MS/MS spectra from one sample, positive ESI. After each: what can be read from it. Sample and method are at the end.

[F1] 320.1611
[70.064, 18] C4H8N+
[84.080, 6] C5H10N+
[86.098, 7]
[120.082, 10] C8H10N+
[147.115, 5]
[171.100, 100]
[172.105, 8]
[201.122, 5]
Annotation?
[M+H]+ of C16H21N3O4; a weak lead is Pro-Phe-Gly, O=C(O)CNC(=O)C(Cc1ccccc1)NC(=O)C1CCCN1 or something close to it. Likely class: Polypeptides. tR 203 s.
Possible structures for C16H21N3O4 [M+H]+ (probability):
  0.60 Pro-Phe-Gly, O=C(O)CNC(=O)C(Cc1ccccc1)NC(=O)C1CCCN1
  0.40 other

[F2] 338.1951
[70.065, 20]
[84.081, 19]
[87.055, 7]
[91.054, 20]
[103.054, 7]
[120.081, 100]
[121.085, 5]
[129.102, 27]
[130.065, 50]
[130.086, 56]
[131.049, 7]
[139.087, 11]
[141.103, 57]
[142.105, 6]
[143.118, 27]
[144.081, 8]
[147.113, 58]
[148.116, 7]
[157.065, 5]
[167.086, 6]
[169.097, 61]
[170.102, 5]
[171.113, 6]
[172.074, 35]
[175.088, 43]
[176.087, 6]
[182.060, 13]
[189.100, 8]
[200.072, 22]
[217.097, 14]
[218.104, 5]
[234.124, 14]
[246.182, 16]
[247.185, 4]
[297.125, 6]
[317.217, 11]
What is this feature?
Small ions: 171.113 C8H15N2O2+, 147.113 C6H15N2O2+, 144.081 C10H10N+, 143.118 C7H15N2O+, 139.087 C7H11N2O+, 130.065 C9H8N+, 129.102 C6H13N2O+, 120.081 C8H10N+, 103.054 C8H7+, 91.054 C7H7+, 87.055 C3H7N2O+, 84.081 C5H10N+, 70.065 C4H8N+. Commonly read as 130.065 (indole methylene), 120.081 (phenylalanine immonium), 91.054 (benzyl or tropylium), though other structures fit. tR 204 s.

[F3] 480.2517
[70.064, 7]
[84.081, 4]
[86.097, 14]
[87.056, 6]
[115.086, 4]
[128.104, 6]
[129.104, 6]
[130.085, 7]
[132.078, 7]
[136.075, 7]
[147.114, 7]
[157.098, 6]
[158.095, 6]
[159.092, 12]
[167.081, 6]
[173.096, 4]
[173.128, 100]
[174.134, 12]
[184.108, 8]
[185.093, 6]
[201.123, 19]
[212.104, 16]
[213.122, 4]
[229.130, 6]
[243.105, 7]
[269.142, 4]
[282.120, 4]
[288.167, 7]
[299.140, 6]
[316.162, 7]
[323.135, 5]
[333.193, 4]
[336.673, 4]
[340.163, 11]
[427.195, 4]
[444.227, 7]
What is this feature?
Small ions: 159.092 C10H11N2+, 87.056 C3H7N2O+, 86.097 C5H12N+. tR 209 s.

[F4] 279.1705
[65.039, 5] C5H5+
[86.096, 100] C5H12N+ (loss of C10H11NO3)
[92.050, 32] C6H6N+ (loss of C9H17NO3)
[108.044, 62] C6H6NO+ (loss of C9H17NO2)
[109.049, 6]
[120.080, 55] C8H10N+ (loss of C7H13NO3)
[122.071, 8]
[123.083, 7]
[124.088, 95]
[149.059, 7] C9H9O2+ (loss of C6H14N2O)
[156.011, 39]
[166.092, 7]
[177.041, 7]
[186.034, 36]
[204.044, 50]
[205.045, 5]
[206.046, 6]
[213.111, 18]
What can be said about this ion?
[M+H]+ of C15H22N2O3; a weak lead is H-Ile-Phe, CCC(C)C(N)C(=O)NC(Cc1ccccc1)C(=O)O or something close to it. tR 215 s.
Possible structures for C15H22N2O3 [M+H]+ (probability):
  0.27 H-Ile-Phe, CCC(C)C(N)C(=O)NC(Cc1ccccc1)C(=O)O
  0.07 H-Leu-Phe-OH, CC(C)CC(N)C(=O)NC(Cc1ccccc1)C(=O)O
  0.66 other

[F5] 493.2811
[84.080, 2] C5H10N+
[86.095, 3]
[98.097, 6] C6H12N+
[100.075, 4] C5H10NO+
[112.113, 2]
[113.072, 2]
[116.070, 2]
[119.050, 8] C8H7O+
[120.057, 3]
[120.081, 7] C8H10N+
[129.102, 2]
[136.074, 2]
[155.118, 28] C8H15N2O+
[169.134, 4] C9H17N2O+
[212.179, 5]
[213.175, 2]
[214.190, 7]
[229.203, 17]
[230.207, 4]
[247.073, 3]
[251.070, 20] C16H11O3+
[252.073, 5]
[253.084, 5]
[265.085, 60] C17H13O3+
[266.090, 10]
[267.095, 3]
[322.146, 4]
[348.121, 2]
[348.158, 3]
[393.222, 3]
[419.196, 9] C25H27N2O4+ (loss of C3H10N2)
[450.240, 8] C26H32N3O4+ (loss of C2H5N)
[464.253, 17] C27H34N3O4+ (loss of CH3N)
[465.263, 4]
[476.253, 6] C28H34N3O4+ (loss of NH3)
[493.281, 100] C28H37N4O4+ precursor
Annotation?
[M+H]+ of C28H36N4O4; a weak lead is O=C1C2c3cc(ccc3OC2c2ccc(O)cc2)C2CC(O)=NCCCN1CCCCNCCCN2 or something close to it. tR 217 s.
Possible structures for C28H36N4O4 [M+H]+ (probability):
  0.35 O=C1C2c3cc(ccc3OC2c2ccc(O)cc2)C2CC(O)=NCCCN1CCCCNCCCN2
  0.12 O=C1CC2NCCCNCCCCN(CCCN1)C(=O)C=Cc1ccc(O)c(c1)Oc1ccc2cc1
  0.11 O=C1CC2NCCCNCCCCN(CCCN1)C(=O)C1c3c(cccc32)OC1c1ccc(O)cc1
  0.06 O=C1CC2NCCCCNCCCN(CCCN1)C(=O)C1c3cc2ccc3OC1c1ccc(O)cc1
  0.36 other

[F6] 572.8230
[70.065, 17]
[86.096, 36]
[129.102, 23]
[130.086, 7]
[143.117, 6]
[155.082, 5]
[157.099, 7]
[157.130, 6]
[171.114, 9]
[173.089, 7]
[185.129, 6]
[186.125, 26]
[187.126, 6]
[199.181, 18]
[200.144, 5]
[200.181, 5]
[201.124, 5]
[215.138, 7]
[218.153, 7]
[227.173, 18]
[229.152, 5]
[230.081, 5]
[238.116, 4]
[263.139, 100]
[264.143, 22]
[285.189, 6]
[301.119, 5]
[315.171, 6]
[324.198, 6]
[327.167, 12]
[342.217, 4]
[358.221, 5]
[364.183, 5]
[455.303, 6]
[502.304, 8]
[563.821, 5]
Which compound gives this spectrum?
Small ions: 129.102 C6H13N2O+, 86.096 C5H12N+, 70.065 C4H8N+. Commonly read as 86.096 (leucine or isoleucine immonium), 70.065 (proline immonium), though other structures fit. tR 227 s.

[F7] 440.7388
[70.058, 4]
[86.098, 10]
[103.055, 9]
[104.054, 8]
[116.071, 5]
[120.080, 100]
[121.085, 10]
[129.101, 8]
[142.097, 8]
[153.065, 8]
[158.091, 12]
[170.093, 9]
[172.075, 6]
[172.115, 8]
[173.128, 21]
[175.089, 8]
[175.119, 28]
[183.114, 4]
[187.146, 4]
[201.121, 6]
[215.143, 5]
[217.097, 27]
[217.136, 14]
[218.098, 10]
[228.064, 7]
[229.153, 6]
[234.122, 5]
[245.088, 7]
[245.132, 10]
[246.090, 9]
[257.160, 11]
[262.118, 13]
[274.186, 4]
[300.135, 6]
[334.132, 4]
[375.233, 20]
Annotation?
Small ions: 173.128 C8H17N2O2+, 142.097 C6H12N3O+, 120.080 C8H10N+, 116.071 C5H10NO2+. Commonly read as 120.080 (phenylalanine immonium), though other structures fit. tR 232 s.

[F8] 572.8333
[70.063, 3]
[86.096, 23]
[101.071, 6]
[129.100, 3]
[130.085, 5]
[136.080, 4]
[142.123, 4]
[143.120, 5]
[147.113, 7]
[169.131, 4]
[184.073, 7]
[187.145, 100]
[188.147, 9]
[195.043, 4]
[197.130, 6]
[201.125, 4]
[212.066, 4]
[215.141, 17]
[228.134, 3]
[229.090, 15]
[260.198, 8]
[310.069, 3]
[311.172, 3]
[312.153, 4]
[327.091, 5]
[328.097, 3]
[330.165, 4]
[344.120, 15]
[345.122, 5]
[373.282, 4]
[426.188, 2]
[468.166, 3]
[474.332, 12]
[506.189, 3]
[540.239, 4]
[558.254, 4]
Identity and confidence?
Small ions: 147.113 C6H15N2O2+, 101.071 C4H9N2O+, 86.096 C5H12N+. tR 233 s.

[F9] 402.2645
[70.064, 1] C4H8N+
[115.959, 1]
[120.082, 1]
[133.969, 1]
[157.133, 1]
[213.157, 1]
[214.162, 1]
[231.159, 2] C12H23O4+ (loss of C12H13N)
[232.170, 1]
[244.172, 2]
[268.206, 1]
[302.174, 1]
[317.193, 1]
[322.253, 3] C23H32N+ (loss of CH4O4)
[323.258, 2]
[324.255, 1]
[328.192, 1]
[330.208, 1]
[340.264, 9] C23H34NO+ (loss of CH2O3)
[341.267, 3]
[366.247, 2]
[369.227, 1]
[384.254, 20] C24H34NO3+ (loss of H2O)
[385.258, 5]
[387.238, 1]
[402.264, 100] C24H36NO4+ precursor
Best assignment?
Ion C24H36NO4+, likely [M+H]+ of C24H35NO4; structure open. A better scan would help confirm this. tR 240 s.
Possible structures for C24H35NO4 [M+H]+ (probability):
  0.05 Aspochalasin D, CC1=CC2C=C(C)C(C)C3C(CC(C)C)N=C(O)C23C(=O)C=CC(O)C(O)CC1
  0.03 Aspergillin PZ, CC1=CC2C3C(CC(=O)C24C(=O)NC(CC(C)C)C4C1C)C1OC3(C)CCC1O
  0.03 Aspochalasin M, CC1=CC2C=C(C)C(C)C3C(CC(C)C)NC(=O)C23C(=O)CCC(O)C(=O)CC1
  0.89 other

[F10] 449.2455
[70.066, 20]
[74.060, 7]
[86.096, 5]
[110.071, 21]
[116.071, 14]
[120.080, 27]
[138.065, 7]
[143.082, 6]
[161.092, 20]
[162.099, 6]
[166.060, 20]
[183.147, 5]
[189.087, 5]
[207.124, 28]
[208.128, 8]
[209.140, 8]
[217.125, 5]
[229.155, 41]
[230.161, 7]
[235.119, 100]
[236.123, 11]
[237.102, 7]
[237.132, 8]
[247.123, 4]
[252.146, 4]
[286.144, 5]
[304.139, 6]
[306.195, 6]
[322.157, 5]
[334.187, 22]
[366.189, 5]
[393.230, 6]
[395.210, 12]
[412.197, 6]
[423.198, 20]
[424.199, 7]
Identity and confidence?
Probably not a sample metabolite as such: magnesium adduct ion, MgC17H37N4O8+. tR 242 s.

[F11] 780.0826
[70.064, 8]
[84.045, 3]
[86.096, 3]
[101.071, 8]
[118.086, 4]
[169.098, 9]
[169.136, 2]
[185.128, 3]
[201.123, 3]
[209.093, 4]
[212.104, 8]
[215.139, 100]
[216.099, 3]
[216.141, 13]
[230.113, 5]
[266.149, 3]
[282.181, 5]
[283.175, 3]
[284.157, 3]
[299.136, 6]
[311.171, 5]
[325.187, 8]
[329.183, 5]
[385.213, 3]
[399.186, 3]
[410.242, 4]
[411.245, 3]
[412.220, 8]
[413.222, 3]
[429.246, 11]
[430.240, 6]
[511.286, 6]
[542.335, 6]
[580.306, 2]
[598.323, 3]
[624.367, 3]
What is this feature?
Small ions: 101.071 C4H9N2O+, 70.064 C4H8N+. tR 244 s.

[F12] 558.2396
[86.096, 5] C5H12N+
[104.053, 20] C4H10NS+
[120.080, 100] C8H10N+
[121.082, 8]
[132.081, 7] C9H10N+
[153.067, 4]
[165.103, 5]
[166.085, 8]
[170.091, 11]
[175.089, 9] C7H15N2OS+
[188.105, 3]
[199.106, 3]
[201.072, 3]
[201.124, 3]
[217.097, 44] C12H13N2O2+
[218.099, 25] C13H16NS+
[228.070, 3]
[229.066, 5]
[234.124, 18] C12H16N3O2+
[235.133, 4]
[245.092, 29]
[246.090, 8] C9H16N3O3S+
[262.118, 71] C13H16N3O3+
[263.120, 9]
[283.110, 3]
[297.125, 13]
[298.131, 4]
[300.133, 25] C8H22N5O5S+
[301.139, 3]
[329.117, 3]
[376.141, 3]
[377.120, 3]
[393.169, 3]
[394.159, 3]
[447.201, 5] C25H27N4O4+ (loss of C2H9NO2S)
[493.198, 4]
Annotation?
[M+H]+ of C27H35N5O6S; probably CSCCC(NC(=O)C(CC(N)=O)NC(=O)C(N)Cc1ccccc1)C(=O)NC(Cc1ccccc1)C(=O)O or a near isomer. tR 253 s.
Possible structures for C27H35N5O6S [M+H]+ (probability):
  0.74 CSCCC(NC(=O)C(CC(N)=O)NC(=O)C(N)Cc1ccccc1)C(=O)NC(Cc1ccccc1)C(=O)O
  0.26 other

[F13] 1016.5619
[187.144, 13] C9H19N2O2+
[215.142, 9] C13H17N3+•
[229.094, 20]
[329.180, 22]
[344.122, 47]
[345.119, 12]
[429.210, 10]
[443.227, 10]
[444.209, 10]
[457.203, 25]
[523.219, 9]
[540.241, 22]
[541.228, 17]
[558.253, 64]
[559.260, 19]
[608.305, 7]
[626.313, 11]
[636.302, 9]
[637.298, 11]
[643.342, 12]
[653.324, 23]
[671.335, 40]
[672.341, 9]
[736.365, 10]
[737.351, 16]
[754.378, 35]
[755.373, 11] C35H55N4O14+
[772.383, 28]
[773.385, 21] C29H57N8O16+
[850.433, 11]
[867.461, 24]
[868.451, 13]
[869.454, 9]
[885.466, 26] C38H65N10O14+ (loss of C6H13NO2)
[886.464, 13]
[1016.560, 100] C44H78N11O16+ precursor
What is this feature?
Best ion formula, uncertain: C44H78N11O16+. tR 258 s.

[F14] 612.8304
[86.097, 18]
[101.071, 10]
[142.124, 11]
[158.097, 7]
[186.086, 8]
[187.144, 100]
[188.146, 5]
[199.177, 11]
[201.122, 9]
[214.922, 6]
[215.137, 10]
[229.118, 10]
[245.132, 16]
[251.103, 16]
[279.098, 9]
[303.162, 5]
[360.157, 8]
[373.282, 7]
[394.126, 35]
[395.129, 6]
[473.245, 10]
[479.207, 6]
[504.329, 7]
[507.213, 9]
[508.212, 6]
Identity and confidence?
Small ions: 101.071 C4H9N2O+, 86.097 C5H12N+. Commonly read as 86.097 (leucine or isoleucine immonium), though other structures fit. tR 260 s.

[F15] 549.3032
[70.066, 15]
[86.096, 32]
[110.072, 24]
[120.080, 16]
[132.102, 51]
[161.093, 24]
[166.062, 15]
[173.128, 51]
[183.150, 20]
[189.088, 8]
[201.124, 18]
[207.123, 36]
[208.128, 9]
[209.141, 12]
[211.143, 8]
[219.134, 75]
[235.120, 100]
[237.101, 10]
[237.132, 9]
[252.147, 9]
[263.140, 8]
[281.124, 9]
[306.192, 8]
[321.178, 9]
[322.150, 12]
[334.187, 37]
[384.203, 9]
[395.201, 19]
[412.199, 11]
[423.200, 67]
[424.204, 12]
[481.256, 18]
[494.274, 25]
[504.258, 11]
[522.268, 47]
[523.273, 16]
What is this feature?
Small ions: 173.128 C8H17N2O2+, 132.102 C6H14NO2+, 120.080 C8H10N+, 110.072 C5H8N3+, 86.096 C5H12N+. Commonly read as 120.080 (phenylalanine immonium), 110.072 (histidine immonium), 86.096 (leucine or isoleucine immonium), though other structures fit. tR 263 s.

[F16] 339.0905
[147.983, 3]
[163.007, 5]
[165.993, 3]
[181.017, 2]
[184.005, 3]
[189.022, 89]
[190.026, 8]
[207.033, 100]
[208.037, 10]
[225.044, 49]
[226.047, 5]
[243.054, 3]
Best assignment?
Likely siloxane background ion. tR 269 s.

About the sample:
Sample origin: Acinonyx jubatus
Acquired on: maXis
Health: healthy
Material: feces
Treatment: diet change to new meat diet
Method: C18 positive ESI maXis
Time: Pre-transition
Dataset: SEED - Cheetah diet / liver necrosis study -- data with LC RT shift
